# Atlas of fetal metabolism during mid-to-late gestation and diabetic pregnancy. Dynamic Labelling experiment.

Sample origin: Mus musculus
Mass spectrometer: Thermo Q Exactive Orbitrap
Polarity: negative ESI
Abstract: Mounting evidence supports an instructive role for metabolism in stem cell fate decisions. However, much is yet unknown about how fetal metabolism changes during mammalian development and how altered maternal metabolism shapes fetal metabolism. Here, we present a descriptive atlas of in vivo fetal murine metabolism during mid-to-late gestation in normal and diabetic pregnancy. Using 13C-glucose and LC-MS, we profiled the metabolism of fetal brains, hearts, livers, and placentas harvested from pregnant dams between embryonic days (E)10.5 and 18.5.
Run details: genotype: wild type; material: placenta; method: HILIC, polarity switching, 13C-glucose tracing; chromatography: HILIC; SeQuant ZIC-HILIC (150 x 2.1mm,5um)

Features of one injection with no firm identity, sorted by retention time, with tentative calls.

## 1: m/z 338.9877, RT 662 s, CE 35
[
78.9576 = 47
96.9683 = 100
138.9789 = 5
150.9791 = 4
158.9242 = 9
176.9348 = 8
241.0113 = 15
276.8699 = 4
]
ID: Best ion formula, uncertain: C6H13O12P2-. The call may need more than this one scan.

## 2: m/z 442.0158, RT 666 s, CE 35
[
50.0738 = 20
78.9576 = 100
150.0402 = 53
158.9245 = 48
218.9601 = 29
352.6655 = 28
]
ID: Likely Guanosine diphosphate, Nc1nc(=O)c2ncn(C3OC(COP(=O)(O)OP(=O)(O)O)C(O)C3O)c2[nH]1 (C10H15N5O11P2, [M-H]-).

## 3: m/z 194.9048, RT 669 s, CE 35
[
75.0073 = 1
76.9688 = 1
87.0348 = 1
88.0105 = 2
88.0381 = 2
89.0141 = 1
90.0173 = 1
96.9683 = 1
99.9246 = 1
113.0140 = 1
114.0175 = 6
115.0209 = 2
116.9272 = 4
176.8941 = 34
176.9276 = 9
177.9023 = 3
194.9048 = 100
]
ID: Reads as inorganic or metal-containing ion. Confidence 0.80.

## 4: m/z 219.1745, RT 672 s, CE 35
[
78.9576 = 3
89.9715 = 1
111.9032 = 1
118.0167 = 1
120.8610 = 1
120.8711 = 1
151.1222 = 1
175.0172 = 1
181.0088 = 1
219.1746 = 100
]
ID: Best ion formula, uncertain: C15H23O-.

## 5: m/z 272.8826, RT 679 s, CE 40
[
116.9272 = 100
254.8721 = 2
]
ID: Reads as inorganic or metal-containing ion. Confidence 0.80.

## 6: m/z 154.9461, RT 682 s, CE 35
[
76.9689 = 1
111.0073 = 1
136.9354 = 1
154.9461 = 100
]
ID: Reads as inorganic or metal-containing ion. This scan alone may not settle the call. Confidence 0.78.

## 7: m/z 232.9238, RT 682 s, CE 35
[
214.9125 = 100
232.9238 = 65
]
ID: Reads as inorganic or metal-containing ion. Confidence 0.65.

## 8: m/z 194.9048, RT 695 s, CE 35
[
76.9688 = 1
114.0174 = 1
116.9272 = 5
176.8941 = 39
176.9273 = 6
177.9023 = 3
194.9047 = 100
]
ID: Reads as inorganic or metal-containing ion. Confidence 0.80.

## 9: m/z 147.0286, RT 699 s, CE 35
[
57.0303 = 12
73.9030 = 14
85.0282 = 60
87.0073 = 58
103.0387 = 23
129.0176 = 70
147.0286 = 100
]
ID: Mass differences fit H2O to 129.0176, CO2 to 103.0387, C2H4O2 to 87.0073.

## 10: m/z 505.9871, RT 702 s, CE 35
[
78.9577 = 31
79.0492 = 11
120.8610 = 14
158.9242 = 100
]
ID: C10H15N5O13P3-; most likely C10H16N5O13P3 as [M-H]-. No structure assigned. Much of the strong signal is not assigned to this ion.

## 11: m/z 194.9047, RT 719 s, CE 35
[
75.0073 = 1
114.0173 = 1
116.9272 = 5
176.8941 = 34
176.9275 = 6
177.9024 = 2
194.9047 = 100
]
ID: Reads as inorganic or metal-containing ion. Confidence 0.80.

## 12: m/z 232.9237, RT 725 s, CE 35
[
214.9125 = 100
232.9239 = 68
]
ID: Reads as inorganic or metal-containing ion. This scan alone may not settle the call. Confidence 0.78.

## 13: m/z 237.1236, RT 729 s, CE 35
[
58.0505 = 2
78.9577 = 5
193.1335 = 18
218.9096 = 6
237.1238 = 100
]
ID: Best ion formula, uncertain: C12H17N2O3-. This scan alone may not settle the call.

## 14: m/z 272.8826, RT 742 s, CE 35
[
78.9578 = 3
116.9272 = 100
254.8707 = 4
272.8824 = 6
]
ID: Reads as inorganic or metal-containing ion. Confidence 0.80.

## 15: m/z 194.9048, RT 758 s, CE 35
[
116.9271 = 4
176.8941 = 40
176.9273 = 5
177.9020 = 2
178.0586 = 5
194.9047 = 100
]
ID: Reads as inorganic or metal-containing ion. Confidence 0.80.

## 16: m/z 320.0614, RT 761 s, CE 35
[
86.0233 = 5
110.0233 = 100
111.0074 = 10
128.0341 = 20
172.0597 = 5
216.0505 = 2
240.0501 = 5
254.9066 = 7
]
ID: Best ion formula, uncertain: C11H14NO10-. Another ion of the same compound would help confirm this.

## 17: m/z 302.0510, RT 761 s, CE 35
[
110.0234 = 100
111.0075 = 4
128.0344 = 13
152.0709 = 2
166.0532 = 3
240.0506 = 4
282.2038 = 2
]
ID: The ion is C11H12NO9-. Another ion of the same compound would help confirm this.

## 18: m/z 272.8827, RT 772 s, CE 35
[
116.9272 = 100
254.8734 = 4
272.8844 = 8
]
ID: Reads as inorganic or metal-containing ion. Confidence 0.65.

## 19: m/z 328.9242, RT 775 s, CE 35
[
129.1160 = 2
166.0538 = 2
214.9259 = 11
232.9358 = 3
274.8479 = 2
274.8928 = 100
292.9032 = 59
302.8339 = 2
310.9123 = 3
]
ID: Reads as inorganic or metal-containing ion. Confidence 0.80.
